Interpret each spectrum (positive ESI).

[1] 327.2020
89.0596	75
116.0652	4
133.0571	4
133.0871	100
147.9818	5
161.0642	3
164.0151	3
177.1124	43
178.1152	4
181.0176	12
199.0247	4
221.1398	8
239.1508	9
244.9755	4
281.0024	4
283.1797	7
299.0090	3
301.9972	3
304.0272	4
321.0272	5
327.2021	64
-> Tentatively heptaethylene glycol, OCCOCCOCCOCCOCCOCCOCCO (C14H30O8, [M+H]+). A better scan would help confirm this. Estimated probability 0.52. Retention 158 s.
Peak formulas, by exact mass: 89.0596: C4H9O2+; 133.0871: C6H13O3+; 177.1124: C8H17O4+; 327.2021: C14H31O8+ (precursor)
Chance of each structure for C14H30O8 [M+H]+: heptaethylene glycol, OCCOCCOCCOCCOCCOCCOCCO, p=52%; COCCOCOCCOCCOCCOCOCCOC, p=4%; CCOC(O)COCCOCCOCCOCCOCCO, p=3%; none of these, p=41%

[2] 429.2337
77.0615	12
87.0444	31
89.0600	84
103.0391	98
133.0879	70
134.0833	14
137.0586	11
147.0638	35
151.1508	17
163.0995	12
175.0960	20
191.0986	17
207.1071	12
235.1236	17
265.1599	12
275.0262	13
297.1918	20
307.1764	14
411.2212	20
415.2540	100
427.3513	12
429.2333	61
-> Composition C18H37O11+; not identified further. Retention 162 s.

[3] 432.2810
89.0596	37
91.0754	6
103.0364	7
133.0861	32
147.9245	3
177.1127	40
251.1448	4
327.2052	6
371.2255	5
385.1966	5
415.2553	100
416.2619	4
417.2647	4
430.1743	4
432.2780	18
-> Likely Nonaethylene glycol, OCCOCCOCCOCCOCCOCCOCCOCCOCCO or a close isomer (C18H38O10, [M+NH4]+). Likely class: Organooxygen compounds. Estimated probability 0.81. Retention 163 s.
Peak formulas, by exact mass: 89.0596: C4H9O2+; 91.0754: C4H11O2+; 133.0861: C6H13O3+; 177.1127: C8H17O4+; 415.2553: C18H39O10+; 432.2780: C18H42NO10+ (precursor)
Chance of each structure for C18H38O10 [M+NH4]+: Nonaethylene glycol, OCCOCCOCCOCCOCCOCCOCCOCCOCCO, p=42%; none of these, p=58%

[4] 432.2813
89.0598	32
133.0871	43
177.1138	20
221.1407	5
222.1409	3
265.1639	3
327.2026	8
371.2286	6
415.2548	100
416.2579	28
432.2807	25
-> Neutral losses: NH3 to 415.2548. By mass alone: 89.0598 C4H9O2+. Often a marker: 89.0598 (polyethylene glycol unit); isomers are possible. Retention 164 s.

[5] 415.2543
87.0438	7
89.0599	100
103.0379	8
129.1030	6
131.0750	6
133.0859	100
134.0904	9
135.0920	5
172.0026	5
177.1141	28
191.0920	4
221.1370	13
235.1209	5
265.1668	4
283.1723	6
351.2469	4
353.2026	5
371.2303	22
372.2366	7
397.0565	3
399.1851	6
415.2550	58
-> [M+H]+ of C18H38O10, probably Nonaethylene glycol, OCCOCCOCCOCCOCCOCCOCCOCCOCCO. A better scan would help confirm this. Estimated probability 0.73. Retention 164 s.
Peak formulas, by exact mass: 87.0438: C4H7O2+; 89.0599: C4H9O2+ (piece *CCOCCO); 133.0859: C6H13O3+ (piece *CCOCCOCCO); 191.0920: C8H15O5+; 415.2550: C18H39O10+ (precursor)
Chance of each structure for C18H38O10 [M+H]+: Nonaethylene glycol, OCCOCCOCCOCCOCCOCCOCCOCCOCCO, p=73%; OCCOCCOCCOCC(COCCO)COCCOCCOCCO, p=4%; OCCOCCOCCOCCOCCOCC(O)CCC(CO)(CO)CO, p=3%; none of these, p=20%

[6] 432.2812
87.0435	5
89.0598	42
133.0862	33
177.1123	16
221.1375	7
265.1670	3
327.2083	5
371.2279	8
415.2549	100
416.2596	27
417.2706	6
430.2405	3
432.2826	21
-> Likely Nonaethylene glycol, OCCOCCOCCOCCOCCOCCOCCOCCOCCO or a close isomer (C18H38O10, [M+NH4]+). Likely class: Organooxygen compounds. Estimated probability 0.83. Retention 165 s.
Peak formulas, by exact mass: 87.0435: C4H7O2+; 89.0598: C4H9O2+; 133.0862: C6H13O3+; 177.1123: C8H17O4+; 371.2279: C16H35O9+; 415.2549: C18H39O10+; 432.2826: C18H42NO10+ (precursor)
Chance of each structure for C18H38O10 [M+NH4]+: Nonaethylene glycol, OCCOCCOCCOCCOCCOCCOCCOCCOCCO, p=43%; none of these, p=57%

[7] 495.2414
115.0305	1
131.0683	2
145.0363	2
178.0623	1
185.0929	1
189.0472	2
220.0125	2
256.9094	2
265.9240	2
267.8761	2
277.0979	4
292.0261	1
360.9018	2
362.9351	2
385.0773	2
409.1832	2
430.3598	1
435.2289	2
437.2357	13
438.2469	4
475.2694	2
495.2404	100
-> Best ion formula, uncertain: C20H40NaO12+. A better scan would help confirm this. Retention 165 s.

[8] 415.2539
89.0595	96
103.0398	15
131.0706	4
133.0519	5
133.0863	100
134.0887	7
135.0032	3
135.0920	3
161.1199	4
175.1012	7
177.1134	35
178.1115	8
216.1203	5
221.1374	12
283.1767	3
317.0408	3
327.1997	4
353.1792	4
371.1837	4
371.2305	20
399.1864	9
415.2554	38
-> [M+H]+ of C18H38O10, probably Nonaethylene glycol, OCCOCCOCCOCCOCCOCCOCCOCCOCCO. A better scan would help confirm this. Estimated probability 0.72. Retention 166 s.
Peak formulas, by exact mass: 89.0595: C4H9O2+ (piece *CCOCCO); 103.0398: C4H7O3+; 133.0863: C6H13O3+ (piece *CCOCCOCCO); 415.2554: C18H39O10+ (precursor)
Chance of each structure for C18H38O10 [M+H]+: Nonaethylene glycol, OCCOCCOCCOCCOCCOCCOCCOCCOCCO, p=72%; OCCOCCOCCOCC(COCCO)COCCOCCOCCO, p=6%; COCOCOCCCOCOCCCOCOCCCOCCOCCO, p=4%; none of these, p=18%

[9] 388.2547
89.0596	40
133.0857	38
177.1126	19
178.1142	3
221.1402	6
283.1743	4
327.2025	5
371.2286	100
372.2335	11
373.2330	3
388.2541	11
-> [M+NH4]+ of C16H34O9, probably Octaethylene glycol, OCCOCCOCCOCCOCCOCCOCCOCCO. Likely class: Organooxygen compounds. Estimated probability 0.77. Retention 167 s.
Peak formulas, by exact mass: 89.0596: C4H9O2+ (piece *CCOCCO); 133.0857: C6H13O3+ (piece *CCOCCOCCO); 177.1126: C8H17O4+ (piece *CCOCCOCCOCCO); 327.2025: C14H31O8+ (piece *OCCOCCOCCOCCOCCOCCOCCO); 371.2286: C16H35O9+; 388.2541: C16H38NO9+ (precursor)
Chance of each structure for C16H34O9 [M+NH4]+: Octaethylene glycol, OCCOCCOCCOCCOCCOCCOCCOCCO, p=77%; none of these, p=23%

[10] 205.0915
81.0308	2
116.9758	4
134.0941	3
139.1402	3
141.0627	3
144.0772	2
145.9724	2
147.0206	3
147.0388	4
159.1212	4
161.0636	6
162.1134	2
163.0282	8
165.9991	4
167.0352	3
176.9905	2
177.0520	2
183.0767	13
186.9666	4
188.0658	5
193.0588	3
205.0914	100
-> Neutral losses: NH3 to 188.0658. Retention 167 s.

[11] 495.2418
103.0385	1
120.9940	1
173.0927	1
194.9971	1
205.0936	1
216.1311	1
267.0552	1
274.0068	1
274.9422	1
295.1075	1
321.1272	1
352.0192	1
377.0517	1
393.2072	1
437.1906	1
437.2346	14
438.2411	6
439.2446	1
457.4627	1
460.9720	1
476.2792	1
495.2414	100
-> Best ion formula, uncertain: C20H40NaO12+. A better scan would help confirm this. Estimated probability 0.79. Retention 168 s.
Peak formulas, by exact mass: 103.0385: C4H7O3+; 437.2346: C18H38NaO10+; 495.2414: C20H40NaO12+ (precursor)

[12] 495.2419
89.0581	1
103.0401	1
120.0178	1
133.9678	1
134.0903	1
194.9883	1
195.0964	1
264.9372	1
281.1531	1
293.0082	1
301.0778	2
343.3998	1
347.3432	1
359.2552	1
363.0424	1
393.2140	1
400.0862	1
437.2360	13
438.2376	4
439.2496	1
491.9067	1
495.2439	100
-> Best ion formula, uncertain: C20H40NaO12+. Estimated probability 0.80. Retention 170 s.
Peak formulas, by exact mass: 103.0401: C4H7O3+; 301.0778: C9H17O11+; 437.2360: C18H38NaO10+; 495.2439: C20H40NaO12+ (precursor)

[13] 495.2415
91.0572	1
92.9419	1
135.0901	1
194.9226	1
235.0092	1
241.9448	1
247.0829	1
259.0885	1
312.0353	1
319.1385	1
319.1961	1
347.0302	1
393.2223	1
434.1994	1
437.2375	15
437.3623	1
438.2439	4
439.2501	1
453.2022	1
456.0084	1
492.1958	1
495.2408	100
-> Best ion formula, uncertain: C20H40NaO12+. A better scan would help confirm this. Estimated probability 0.79. Retention 171 s.

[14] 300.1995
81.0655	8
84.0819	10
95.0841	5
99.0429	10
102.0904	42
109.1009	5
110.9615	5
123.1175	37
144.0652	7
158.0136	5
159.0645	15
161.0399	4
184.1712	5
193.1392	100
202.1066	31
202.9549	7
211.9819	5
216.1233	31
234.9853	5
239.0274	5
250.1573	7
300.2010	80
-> By mass alone: 123.1175 C9H15+. Retention 172 s.

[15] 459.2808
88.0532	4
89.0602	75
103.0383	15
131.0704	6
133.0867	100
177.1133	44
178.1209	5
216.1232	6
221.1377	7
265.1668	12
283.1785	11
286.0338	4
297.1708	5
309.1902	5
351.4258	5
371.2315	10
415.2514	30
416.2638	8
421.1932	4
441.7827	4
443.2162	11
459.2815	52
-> [M+H]+ of C20H42O11, probably decaethylene glycol, OCCOCCOCCOCCOCCOCCOCCOCCOCCOCCO. A better scan would help confirm this. Estimated probability 0.76. Retention 173 s.
Peak formulas, by exact mass: 89.0602: C4H9O2+ (piece *CCOCCO); 103.0383: C4H7O3+; 131.0704: C6H11O3+; 133.0867: C6H13O3+ (piece *CCOCCOCCO); 177.1133: C8H17O4+ (piece *CCOCCOCCOCCO); 221.1377: C10H21O5+ (piece *CCOCCOCCOCCOCCO); 309.1902: C14H29O7+ (piece *CCOCCOCCOCCOCCOCCOCCO); 459.2815: C20H43O11+ (precursor)
Chance of each structure for C20H42O11 [M+H]+: decaethylene glycol, OCCOCCOCCOCCOCCOCCOCCOCCOCCOCCO, p=76%; none of these, p=24%

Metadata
Organism: Homo sapiens
MS platform: maXis 4G
Preparation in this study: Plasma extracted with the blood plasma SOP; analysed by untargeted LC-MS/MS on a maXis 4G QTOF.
Sample: clinical group: healthy; material: blood plasma
Data set: Nobel twin study blood plasma
Accession: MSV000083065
